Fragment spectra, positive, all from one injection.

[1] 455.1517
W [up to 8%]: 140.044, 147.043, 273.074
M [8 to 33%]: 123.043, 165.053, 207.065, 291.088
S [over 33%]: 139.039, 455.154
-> Fragments with one fitting formula: 139.039 C7H7O3+. No confident formula. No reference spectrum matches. Retention 3.1 min.

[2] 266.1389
M [8 to 33%]: 145.029 [C9H5O2+], 148.051 [C9H8O2+•], 160.052 [C10H8O2+•], 177.055 [C10H9O3+], 192.075, 207.100, 208.099, 222.112 [C12H16NO3+]
S [over 33%]: 161.060 [C10H9O2+], 163.076 [C10H11O2+], 175.075 [C11H11O2+], 176.082, 191.070 [C11H11O3+], 192.101
-> Best ion formula, uncertain: C14H20NO4+. Estimated probability 0.89. Retention 3.2 min.

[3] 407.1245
W [up to 8%]: 97.990
M [8 to 33%]: 181.087, 194.042 [C7H9NNaO4+], 206.097, 238.060, 239.051 [C13H12NaOS+], 289.123, 329.149 [C16H22N2NaO4+], 354.065, 362.104 [C16H21NNaO5S+], 390.096
S [over 33%]: 237.058 [C12H13O3S+], 288.121 [C14H19NNaO4+], 407.124 [C17H24N2NaO6S+ (precursor)]
-> Best ion formula, uncertain: C17H24N2NaO6S+. Another ion of the same compound would help confirm this. Estimated probability 0.71. Retention 3.2 min.

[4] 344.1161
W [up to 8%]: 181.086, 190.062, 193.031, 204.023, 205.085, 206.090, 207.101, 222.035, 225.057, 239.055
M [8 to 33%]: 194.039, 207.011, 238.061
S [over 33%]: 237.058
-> Probably not a sample metabolite as such: calcium adduct ion, CaC17H22NO4+. Estimated probability 0.51. Retention 3.3 min.

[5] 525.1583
W [up to 8%]: 162.053
M [8 to 33%]: 331.103 [C14H19O9+], 379.098
S [over 33%]: 525.158 [C22H30NaO13+ (precursor)]
-> Best ion formula, uncertain: C22H30NaO13+. Estimated probability 0.64. Retention 3.3 min.
Possible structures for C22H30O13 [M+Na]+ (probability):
  Clemomandshuricoside B, COc1cc(C=CC(=O)OC2OC(COC3OC(C)C(O)C(O)C3O)C(O)C(O)C2O)ccc1O 0.33
  COc1cc(C=CC(=O)O)ccc1OC1OC(COC2OC(C)C(O)C(O)C2O)C(O)C(O)C1O (in silico) 0.03
  none of these 0.64

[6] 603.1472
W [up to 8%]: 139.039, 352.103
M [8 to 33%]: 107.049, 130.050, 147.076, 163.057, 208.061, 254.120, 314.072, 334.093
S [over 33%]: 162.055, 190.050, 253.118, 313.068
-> Ion formula C30H28NaO12+; adduct and structure open. Another ion of the same compound would help confirm this. Much of the strong signal is not assigned to this ion. Retention 3.5 min.

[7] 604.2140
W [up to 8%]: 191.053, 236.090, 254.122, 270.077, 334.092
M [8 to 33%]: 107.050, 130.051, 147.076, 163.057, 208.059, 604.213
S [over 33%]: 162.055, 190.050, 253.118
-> Fragments with one fitting formula: 147.076 C5H11N2O3+, 130.051 C5H8NO3+, 107.050 C7H7O+. No confident formula. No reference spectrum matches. Retention 3.5 min.

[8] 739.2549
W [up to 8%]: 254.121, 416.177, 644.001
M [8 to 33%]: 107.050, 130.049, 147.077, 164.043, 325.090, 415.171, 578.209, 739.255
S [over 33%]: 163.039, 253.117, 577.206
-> Fragments with one fitting formula: 147.077 C5H11N2O3+, 130.049 C5H8NO3+. No confident formula. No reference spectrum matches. Retention 3.5 min.

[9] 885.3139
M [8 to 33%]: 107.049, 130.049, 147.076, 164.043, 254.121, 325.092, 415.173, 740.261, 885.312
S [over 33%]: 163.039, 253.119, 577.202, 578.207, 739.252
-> Fragments with one fitting formula: 147.076 C5H11N2O3+, 130.049 C5H8NO3+, 107.049 C7H7O+. No confident formula. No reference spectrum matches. Retention 3.5 min.

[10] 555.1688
W [up to 8%]: 139.035, 185.041, 231.026 [C10H8NaO5+], 232.032, 247.058 [C11H12NaO5+], 332.104, 377.080, 409.110 [C17H22NaO10+], 410.112, 417.072, 540.141, 553.188
M [8 to 33%]: 331.100 [C12H20NaO9+]
S [over 33%]: 555.167 [C23H32NaO14+ (precursor)]
-> Likely formula C23H32O14 ([M+Na]+, ion C23H32NaO14+). Estimated probability 0.78. Retention 3.6 min.

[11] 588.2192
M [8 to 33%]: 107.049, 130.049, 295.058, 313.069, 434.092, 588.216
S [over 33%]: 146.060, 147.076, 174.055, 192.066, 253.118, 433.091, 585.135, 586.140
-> Fragments with one fitting formula: 147.076 C5H11N2O3+, 130.049 C5H8NO3+, 107.049 C7H7O+. No confident formula. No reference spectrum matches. Retention 3.6 min.

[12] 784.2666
W [up to 8%]: 107.050, 127.038, 145.029, 153.074, 181.049 [C9H9O4+], 207.064, 307.081, 309.102, 326.097, 476.153
M [8 to 33%]: 152.071 [C8H10NO2+], 164.041, 325.093 [C15H17O8+]
S [over 33%]: 163.039 [C9H7O3+]
-> Best ion formula, uncertain: C35H46NO19+. Estimated probability 0.64. Retention 3.7 min.

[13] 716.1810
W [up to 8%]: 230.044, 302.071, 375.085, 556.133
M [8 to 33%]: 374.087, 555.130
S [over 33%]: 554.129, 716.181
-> Losses from the precursor: C6H10O5 to 554.129. Ranked ion formulas (unconfirmed): C28H39KNO18+ (100% of fragment height). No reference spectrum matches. Retention 3.7 min.

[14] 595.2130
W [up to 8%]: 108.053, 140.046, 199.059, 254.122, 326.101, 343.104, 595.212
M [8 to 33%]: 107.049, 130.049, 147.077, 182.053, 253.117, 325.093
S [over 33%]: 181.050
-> Fragments with one fitting formula: 147.077 C5H11N2O3+, 107.049 C7H7O+. No confident formula. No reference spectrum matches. Retention 3.8 min.

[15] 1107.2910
M [8 to 33%]: 107.049 [C7H7O+], 291.086 [C15H15O6+], 393.099, 421.091 [C23H17O8+], 527.133, 546.146
S [over 33%]: 163.039 [C9H7O3+], 231.066 [C13H11O4+], 273.075 [C15H13O5+], 391.081 [C22H15O7+], 409.093 [C22H17O8+], 419.114 [C24H19O7+], 545.145, 563.157
-> Likely formula C60H50O21 ([M+H]+, ion C60H51O21+). Estimated probability 0.74. Retention 3.9 min.
Possible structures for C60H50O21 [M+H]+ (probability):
  Oc1ccc(C2Oc3c(c(O)cc(O)c3C3c4c(O)cc(O)c(C5c6c(O)cc(O)c(C7c8c(O)cc(O)cc8OC(c8ccc(O)cc8)C7O)c6OC(c6ccc(O)cc6)C5O)c4OC(c4ccc(O)cc4)C3O)C(O)C2O)cc1 0.41
  Oc1ccc2c(c1)OC(c1ccc(O)c(O)c1)C(O)C2c1cc2c(cc1O)OC(c1ccc(O)c(O)c1)C(O)C2c1c(O)c(C2c3ccc(O)cc3OC(c3ccc(O)c(O)c3)C2O)c(O)c2c1OC(c1ccc(O)c(O)c1)C(O)C2 0.09
  Oc1ccc(C2Oc3cc(O)cc(O)c3C(OC3c4c(O)cc(O)c(C5c6c(O)cc(O)c(C7c8c(O)cc(O)cc8OC(c8ccc(O)cc8)C7O)c6OC(c6ccc(O)cc6)C5O)c4OC(c4ccc(O)cc4)C3O)C2O)cc1 (in silico) 0.04
  none of these 0.46

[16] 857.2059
W [up to 8%]: 273.075 [C15H13O5+], 313.069 [C15H14NaO6+], 433.091, 551.095 [C29H20NaO10+], 567.125 [C30H24NaO10+], 587.143, 704.145, 706.160
M [8 to 33%]: 295.057 [C15H12NaO5+], 586.142, 703.141 [C37H28NaO13+], 705.157 [C37H30NaO13+]
S [over 33%]: 585.137, 857.206 [C45H38NaO16+ (precursor)]
-> Likely formula C45H38O16 ([M+Na]+, ion C45H38NaO16+). Likely class: Flavonoids. Estimated probability 0.87. Retention 4.0 min.
Possible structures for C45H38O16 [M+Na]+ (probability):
  Fisetinidol-(4beta->8)-catechin-(6->4beta)-ent-fisetinidol, Oc1ccc2c(c1)OC(c1ccc(O)c(O)c1)C(O)C2c1c(O)c2c(c(C3c4ccc(O)cc4OC(c4ccc(O)c(O)c4)C3O)c1O)OC(c1ccc(O)c(O)c1)C(O)C2 0.18
  Oc1ccc(C2Oc3c(ccc(O)c3O)C(OC3c4cc(C5c6ccc(O)c(O)c6OC(c6ccc(O)cc6)C5O)c(O)c(O)c4OC(c4ccc(O)cc4)C3O)C2O)cc1 0.04
  Oc1ccc(C2c3c(c4c(c5c3OC(c3ccc(O)c(O)c3)C(O)C5c3ccc(O)cc3O)OC(c3ccc(O)c(O)c3)C(O)C4)OC(c3ccc(O)c(O)c3)C2O)c(O)c1 0.04
  none of these 0.74

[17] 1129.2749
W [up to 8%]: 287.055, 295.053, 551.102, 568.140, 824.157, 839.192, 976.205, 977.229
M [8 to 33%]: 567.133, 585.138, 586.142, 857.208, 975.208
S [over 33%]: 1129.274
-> Best ion formula, uncertain: C60H50NaO21+. Another ion of the same compound would help confirm this. Retention 4.1 min.

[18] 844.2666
W [up to 8%]: 147.044, 164.043, 181.049, 231.065, 273.073, 307.084, 325.091 [C15H17O8+], 351.108 [C17H19O8+], 370.122
M [8 to 33%]: 163.039 [C9H7O3+], 175.040 [C10H7O3+], 208.069, 369.118 [C17H21O9+]
S [over 33%]: 207.065 [C11H11O4+]
-> Likely formula C40H42O19 ([M+NH4]+, ion C40H46NO19+). Likely class: Cinnamic acids and derivatives. Estimated probability 0.84. Retention 4.2 min.

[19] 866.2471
W [up to 8%]: 162.053 [C7H9NNaO2+], 167.029, 193.047 [C8H10NaO4+], 207.065 [C11H11O4+], 498.131 [C14H28NO18+], 499.137, 721.125 [C32H28NNaO17+•]
M [8 to 33%]: 285.077 [C16H13O5+], 514.106 [C17H24NO17+], 806.225 [C38H41NNaO17+], 822.179, 863.214
S [over 33%]: 866.247 [C40H45NNaO19+ (precursor)]
-> Ion formula C40H45NNaO19+; adduct and structure open. Another ion of the same compound would help confirm this. Estimated probability 0.93. Retention 4.3 min.

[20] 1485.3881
M [8 to 33%]: 181.050 [C9H9O4+], 275.055 [C14H11O6+], 287.056 [C15H11O6+], 409.091 [C22H17O8+], 471.130 [C24H23O10+], 607.144, 744.200
S [over 33%]: 123.045 [C7H7O2+], 231.066 [C13H11O4+], 273.076 [C15H13O5+], 285.076 [C16H13O5+], 393.097 [C22H17O7+], 411.107 [C22H19O8+], 743.197
-> Likely formula C39H34O15 ([2M+H]+, ion C78H69O30+). Another ion of the same compound would help confirm this. Estimated probability 0.82. Retention 4.4 min.

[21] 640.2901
M [8 to 33%]: 145.061 [C5H9N2O3+], 162.022 [C5H8NO3S+], 179.048, 391.214, 494.240, 547.246 [C28H39N2O7S+]
S [over 33%]: 130.050 [C5H8NO3+], 315.196 [C20H27O3+], 347.168, 390.210, 476.211 [C25H34NO6S+], 493.237 [C25H37N2O6S+], 622.280 [C30H44N3O9S+], 623.282
-> Best ion formula, uncertain: C30H46N3O10S+. Likely class: Carboxylic acids and derivatives. Estimated probability 0.89. Retention 4.5 min.

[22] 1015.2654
M [8 to 33%]: 107.049 [C7H7O+], 147.044 [C9H7O2+], 181.049 [C9H9O4+], 275.057, 409.092 [C22H17O8+], 411.108 [C22H19O8+], 545.143, 743.195
S [over 33%]: 123.044 [C7H7O2+], 231.065 [C13H11O4+], 273.076 [C15H13O5+], 285.076 [C16H13O5+], 391.082 [C22H15O7+], 393.096 [C22H17O7+]
-> Best ion formula, uncertain: C54H47O20+. Estimated probability 0.69. Retention 4.5 min.

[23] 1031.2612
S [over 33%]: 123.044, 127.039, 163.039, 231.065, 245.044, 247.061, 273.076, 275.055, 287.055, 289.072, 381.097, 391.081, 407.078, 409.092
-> Fragments with one fitting formula: 127.039 C6H7O3+, 123.044 C7H7O2+. No confident formula. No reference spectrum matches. Retention 4.6 min.

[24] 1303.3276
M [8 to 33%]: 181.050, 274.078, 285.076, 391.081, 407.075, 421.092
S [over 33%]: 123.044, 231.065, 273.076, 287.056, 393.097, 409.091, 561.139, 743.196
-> Fragments with one fitting formula: 123.044 C7H7O2+. No confident formula. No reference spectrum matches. Retention 4.7 min.

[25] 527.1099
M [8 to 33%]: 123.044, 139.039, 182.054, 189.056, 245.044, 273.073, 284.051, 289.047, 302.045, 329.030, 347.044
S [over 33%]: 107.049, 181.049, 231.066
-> Fragments with one fitting formula: 123.044 C7H7O2+, 107.049 C7H7O+. No confident formula. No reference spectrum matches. Retention 4.7 min.

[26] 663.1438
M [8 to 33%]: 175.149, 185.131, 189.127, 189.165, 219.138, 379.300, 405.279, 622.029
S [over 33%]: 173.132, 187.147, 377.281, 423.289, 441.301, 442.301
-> No confident formula. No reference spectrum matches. Retention 4.8 min.

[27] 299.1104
W [up to 8%]: 176.940, 179.034 [C9H7O4+], 225.070, 271.079 [C10H16NaO7+]
M [8 to 33%]: 211.059 [C8H12NaO5+]
S [over 33%]: 299.109 [C12H20NaO7+ (precursor)]
-> Likely Triethyl citrate, CCOC(=O)CC(O)(CC(=O)OCC)C(=O)OCC (C12H20O7, [M+Na]+). Likely class: Carboxylic acids and derivatives. Estimated probability 0.87. Retention 5.0 min.
Possible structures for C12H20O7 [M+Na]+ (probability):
  Triethyl citrate, CCOC(=O)CC(O)(CC(=O)OCC)C(=O)OCC 0.87
  none of these 0.13

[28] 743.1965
M [8 to 33%]: 179.034 [C9H7O4+], 182.052, 231.065 [C13H11O4+], 267.062, 286.081, 299.055 [C16H11O6+], 411.107 [C22H19O8+], 546.140
S [over 33%]: 181.050 [C9H9O4+], 275.057, 285.076 [C16H13O5+], 287.055 [C15H11O6+], 393.097 [C22H17O7+], 545.144 [C30H25O10+]
-> Best ion formula, uncertain: C39H35O15+. Estimated probability 0.56. Retention 5.1 min.
Possible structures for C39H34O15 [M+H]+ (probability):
  COc1cc(C(=O)OC2Cc3c(O)cc(O)c(C4c5c(O)cc(O)cc5OC(c5ccc(O)cc5)C4O)c3OC2c2ccc(O)c(O)c2)cc(O)c1OC 0.16
  COc1cc(C(=O)OC2Cc3c(O)cc(O)c(C4CC(c5ccc(O)c(O)c5)Oc5cc(O)cc(O)c54)c3OC2c2ccc(O)c(O)c2)cc(O)c1OC 0.04
  none of these 0.80

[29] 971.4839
M [8 to 33%]: 85.029 [C4H5O2+], 203.180 [C15H23+], 309.117, 405.315 [C29H41O+], 424.327, 442.339, 470.335
S [over 33%]: 129.054 [C6H9O3+], 147.066 [C6H11O4+], 413.304 [C27H41O3+], 423.325 [C29H43O2+], 441.337 [C29H45O3+], 451.320 [C30H43O3+], 469.330 [C30H45O4+]
-> Best ion formula, uncertain: C48H75O20+. Another ion of the same compound would help confirm this. Estimated probability 0.75. Retention 5.2 min.

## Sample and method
Source given for the study: food metagenome
MS platform: maXis
Preparation in this study: Ethanol extraction; C18 reversed-phase UPLC with Bruker maXis Impact QTOF mass spectrometry.
Material: food
Extract: ethanol
Method: C18 RP-UPLC, Bruker maXis Impact QTOF
Study: ONR - Human Diet - QTOF
